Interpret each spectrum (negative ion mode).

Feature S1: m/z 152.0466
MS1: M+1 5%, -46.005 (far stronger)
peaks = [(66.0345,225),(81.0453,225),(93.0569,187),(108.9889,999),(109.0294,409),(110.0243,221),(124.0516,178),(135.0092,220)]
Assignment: Best ion formula, uncertain: C6H6N3O2-. Some main peaks are unassigned, so the spectrum may be mixed. Eluted at 614 s. CE 40.

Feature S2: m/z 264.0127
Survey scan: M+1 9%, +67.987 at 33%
peaks = [(73.9559,153),(76.0542,144),(107.0132,163),(135.0091,290),(137.8341,193),(149.0128,150),(181.0016,999),(196.0243,391,"C8H6NO5- (CHNaO2 lost)")]
Assignment: Ion C9H7NNaO7-, likely [M-H+HCOONa]- of C8H7NO5; structure open. Another ion of the same compound would help confirm this. (p = 0.86). Eluted at 614 s. CE 40.

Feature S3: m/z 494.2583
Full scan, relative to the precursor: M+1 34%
peaks = [(79.9570,175),(106.9808,102,"C2H3O3S-"),(426.2794,101),(494.2590,999,"C26H40NO6S- precursor")]
Assignment: Ion C26H40NO6S-, likely [M-H]- of C26H41NO6S; structure open. Class: Steroids and steroid derivatives. This scan alone may not settle the call. (p = 0.81). Eluted at 615 s. CE 40.

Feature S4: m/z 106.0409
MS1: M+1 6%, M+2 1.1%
peaks = [(64.0187,111,"C4H2N- (CH2N2 lost)"),(65.0139,131,"C3HN2- (C2H3N lost)"),(106.0412,999,"C5H4N3- precursor")]
Assignment: Ion C5H4N3-, likely [M-H]- of C5H5N3; structure open. (p = 0.98). Eluted at 616 s. CE 40.
Candidates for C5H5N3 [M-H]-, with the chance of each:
- 2-(1-aminoethylidene)propanedinitrile, CC(N)=C(C#N)C#N, p=0.06
- CC(CC#N)=NC#N (in silico), p=0.05
- none of these, p=0.89

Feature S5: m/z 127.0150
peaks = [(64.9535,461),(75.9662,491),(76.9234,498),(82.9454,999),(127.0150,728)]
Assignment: Best ion formula, uncertain: C4H3N2O3-. The spectrum may be mixed. Eluted at 618 s. CE 40.

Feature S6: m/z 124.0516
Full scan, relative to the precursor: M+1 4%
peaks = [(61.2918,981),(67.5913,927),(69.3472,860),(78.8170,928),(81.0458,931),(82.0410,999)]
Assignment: Composition C5H6N3O-; not identified further. This scan alone may not settle the call. Eluted at 619 s. CE 40.

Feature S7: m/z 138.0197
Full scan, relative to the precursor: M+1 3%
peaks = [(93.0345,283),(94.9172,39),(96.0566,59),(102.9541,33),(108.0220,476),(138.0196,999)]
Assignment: Ion C6H4NO3-, likely [M-H]- of C6H5NO3; structure open. Eluted at 620 s. CE 40.

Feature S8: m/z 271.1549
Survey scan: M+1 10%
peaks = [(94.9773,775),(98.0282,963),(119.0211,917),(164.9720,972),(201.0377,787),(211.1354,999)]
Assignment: Best ion formula, uncertain: C14H23O5-. This scan alone may not settle the call. Some main peaks are unassigned, so the spectrum may be mixed. Eluted at 621 s. CE 40.

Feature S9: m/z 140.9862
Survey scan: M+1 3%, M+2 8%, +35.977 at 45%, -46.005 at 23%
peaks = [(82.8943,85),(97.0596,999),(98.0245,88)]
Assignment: Best ion formula, uncertain: C2H5O5S-. Some main peaks are unassigned, so the spectrum may be mixed. Eluted at 622 s. CE 40.

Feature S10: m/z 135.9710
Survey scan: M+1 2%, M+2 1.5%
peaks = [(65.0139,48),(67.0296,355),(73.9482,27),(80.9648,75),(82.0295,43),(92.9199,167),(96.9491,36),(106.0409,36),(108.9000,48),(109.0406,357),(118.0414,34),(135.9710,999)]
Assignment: Ion C2H2NO4S-, likely [M-H]- of C2H3NO4S; structure open. Eluted at 623 s. CE 40.

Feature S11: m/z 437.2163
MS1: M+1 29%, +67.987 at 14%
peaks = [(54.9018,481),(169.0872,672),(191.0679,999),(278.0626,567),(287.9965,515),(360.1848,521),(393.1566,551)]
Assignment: Best ion formula, uncertain: C21H34NaO8-. Another ion of the same compound would help confirm this. Eluted at 625 s. CE 40.

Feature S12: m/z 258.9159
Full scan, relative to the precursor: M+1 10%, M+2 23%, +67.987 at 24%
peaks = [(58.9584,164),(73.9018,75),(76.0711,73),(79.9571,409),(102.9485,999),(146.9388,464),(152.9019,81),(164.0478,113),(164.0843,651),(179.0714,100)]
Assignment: Reads as inorganic or metal-containing ion. (p = 0.65). Eluted at 626 s. CE 40.

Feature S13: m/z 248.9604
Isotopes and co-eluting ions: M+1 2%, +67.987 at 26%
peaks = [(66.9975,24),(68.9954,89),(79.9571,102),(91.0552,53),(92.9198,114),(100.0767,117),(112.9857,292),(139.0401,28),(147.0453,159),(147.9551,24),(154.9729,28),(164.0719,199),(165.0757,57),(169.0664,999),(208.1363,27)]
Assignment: Reads as inorganic or metal-containing ion. This scan alone may not settle the call. (p = 0.78). Eluted at 627 s. CE 40.

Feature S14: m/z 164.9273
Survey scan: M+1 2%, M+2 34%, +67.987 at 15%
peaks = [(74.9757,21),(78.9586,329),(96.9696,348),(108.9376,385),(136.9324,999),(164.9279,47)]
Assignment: Reads as inorganic or metal-containing ion. (p = 0.80). Eluted at 627 s. CE 40.

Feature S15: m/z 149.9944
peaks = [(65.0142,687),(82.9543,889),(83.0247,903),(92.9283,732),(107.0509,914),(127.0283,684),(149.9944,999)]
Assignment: Reads as inorganic or metal-containing ion. This scan alone may not settle the call. (p = 0.78). Eluted at 628 s. CE 40.

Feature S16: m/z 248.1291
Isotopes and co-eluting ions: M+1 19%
peaks = [(68.9950,57),(79.9567,60),(92.9198,71),(100.0771,56,"C5H10NO- (C9H8O2 lost)"),(103.8848,53),(107.9661,60),(112.9860,337),(116.0722,68,"C5H10NO2- (C9H8O lost)"),(135.9535,56),(139.0750,55),(164.0720,255,"C9H10NO2- (C5H8O lost)"),(169.0663,999,"C12H9O- (C2H9NO2 lost)"),(248.1298,87,"C14H18NO3- precursor")]
Assignment: Best ion formula, uncertain: C14H18NO3-. (p = 0.60). Eluted at 628 s. CE 40.
Candidates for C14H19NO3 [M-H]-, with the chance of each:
- 2-pentanamido-3-phenylpropanoic acid, CCCCC(=O)NC(Cc1ccccc1)C(=O)O, p=0.11
- 2-methylbutyrylphenylalanine, CCC(C)C(=O)NC(Cc1ccccc1)C(=O)O, p=0.06
- isovalerylphenylalanine*, CC(C)CC(=O)NC(Cc1ccccc1)C(=O)O, p=0.06
- ethyl 4-(pentanoylamino)benzoate, CCCCC(=O)Nc1ccc(C(=O)OCC)cc1, p=0.03
- none of these, p=0.74

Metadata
Sample origin: Canis lupus familiaris
Instrument: Thermo Q Exactive Orbitrap
Preparation in this study: Serum (100 µL) precipitated with 8:1:1 acetonitrile:methanol:acetone, dried, reconstituted in 0.1% formic acid; reversed-phase C18-PFP UHPLC, Q Exactive Orbitrap, positive and negative ESI separate injections.
This injection: material: serum; chromatography: Reversed phase; ACE Excel 2 C18-PFP (100 x 2.1mm, 2um)
Dataset: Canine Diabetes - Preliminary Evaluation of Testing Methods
